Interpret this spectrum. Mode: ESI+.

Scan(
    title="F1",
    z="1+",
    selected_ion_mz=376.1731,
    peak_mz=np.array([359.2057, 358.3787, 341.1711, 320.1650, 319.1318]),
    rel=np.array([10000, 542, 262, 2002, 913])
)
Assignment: Best ion formula, uncertain: C20H26NO6+. A better scan would help confirm this. Much of the strong signal is not assigned to this ion. It comes off at 5.9 min.

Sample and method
Organism: Homo sapiens
MS platform: LTQ Orbitrap Velos
Run details: time: 7 hours; method: lipidomics, positive mode; material: Calu-3 2B4 cells; treatment: MERS-CoV delta16 mutant infection
Data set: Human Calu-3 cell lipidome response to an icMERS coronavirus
